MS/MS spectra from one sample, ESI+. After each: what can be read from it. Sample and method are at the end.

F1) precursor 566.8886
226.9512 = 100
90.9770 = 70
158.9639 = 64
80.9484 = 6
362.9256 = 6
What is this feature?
Reads as inorganic or metal-containing ion. It comes off at 498 s.

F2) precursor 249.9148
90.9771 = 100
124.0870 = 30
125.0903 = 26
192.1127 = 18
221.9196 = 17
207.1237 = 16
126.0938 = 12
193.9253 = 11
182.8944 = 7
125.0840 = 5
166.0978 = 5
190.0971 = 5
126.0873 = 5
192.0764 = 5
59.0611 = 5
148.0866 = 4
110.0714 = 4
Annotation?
Reads as inorganic or metal-containing ion. A better scan would help confirm this. It comes off at 495 s.

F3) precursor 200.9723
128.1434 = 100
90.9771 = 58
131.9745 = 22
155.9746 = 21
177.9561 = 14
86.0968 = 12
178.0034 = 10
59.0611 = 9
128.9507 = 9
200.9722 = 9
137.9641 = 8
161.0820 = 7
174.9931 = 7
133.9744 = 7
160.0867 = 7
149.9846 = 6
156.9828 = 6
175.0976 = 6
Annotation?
Reads as inorganic or metal-containing ion. A better scan would help confirm this. It comes off at 497 s.

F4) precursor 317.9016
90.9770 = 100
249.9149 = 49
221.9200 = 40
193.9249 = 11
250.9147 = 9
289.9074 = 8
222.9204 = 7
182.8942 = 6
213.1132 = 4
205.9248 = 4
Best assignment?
Reads as inorganic or metal-containing ion. It comes off at 496 s.

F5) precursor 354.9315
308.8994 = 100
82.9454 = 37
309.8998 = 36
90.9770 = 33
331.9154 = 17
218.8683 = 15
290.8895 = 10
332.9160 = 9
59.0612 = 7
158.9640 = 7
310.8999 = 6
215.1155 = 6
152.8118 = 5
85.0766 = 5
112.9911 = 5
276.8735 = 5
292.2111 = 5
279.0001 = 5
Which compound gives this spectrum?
Reads as inorganic or metal-containing ion. It comes off at 496 s.

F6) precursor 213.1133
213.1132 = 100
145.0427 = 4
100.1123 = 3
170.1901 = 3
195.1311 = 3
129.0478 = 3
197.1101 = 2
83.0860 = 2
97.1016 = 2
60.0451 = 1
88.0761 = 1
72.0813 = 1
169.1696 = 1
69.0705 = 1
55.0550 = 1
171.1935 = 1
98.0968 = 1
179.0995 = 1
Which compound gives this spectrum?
Ion formula probably C12H13N4+. This ion alone may not settle the call. It comes off at 498 s.

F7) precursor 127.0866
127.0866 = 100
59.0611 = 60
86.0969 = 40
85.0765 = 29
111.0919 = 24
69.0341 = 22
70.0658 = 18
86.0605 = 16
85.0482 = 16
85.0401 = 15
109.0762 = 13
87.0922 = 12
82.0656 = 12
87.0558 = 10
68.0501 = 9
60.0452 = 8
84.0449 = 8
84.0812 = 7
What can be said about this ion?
Ion C6H11N2O+, likely [M+H]+ of C6H10N2O; structure open. It comes off at 497 s.
Annotated peaks: 59.0611 C2H7N2+ (loss of C4H4O) | 60.0452 C2H6NO+ (loss of C4H5N) | 68.0501 C4H6N+ (loss of C2H5NO) | 69.0341 C4H5O+ (loss of C2H6N2) | 70.0658 C4H8N+ (loss of C2H3NO) | 82.0656 C5H8N+ (loss of CH3NO) | 84.0449 C4H6NO+ (loss of C2H5N) | 84.0812 C5H10N+ (loss of HNCO) | 85.0401 C3H5N2O+ (loss of C3H6) | 85.0765 C4H9N2+ (loss of C2H2O) | 86.0605 C4H8NO+ (loss of C2H3N) | 87.0558 C3H7N2O+ (loss of C3H4) | 109.0762 C6H9N2+ (loss of H2O) | 127.0866 precursor

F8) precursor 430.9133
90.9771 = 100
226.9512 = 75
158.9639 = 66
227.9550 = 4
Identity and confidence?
Reads as salt cluster ion (C6H6O12Na7+). It comes off at 498 s.

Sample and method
Organism or sample type: Homo sapiens
Mass spectrometer: Q Exactive
Study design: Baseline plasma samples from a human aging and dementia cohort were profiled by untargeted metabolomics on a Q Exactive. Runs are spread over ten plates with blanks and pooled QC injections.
Sample metadata: material: blood plasma
Dataset: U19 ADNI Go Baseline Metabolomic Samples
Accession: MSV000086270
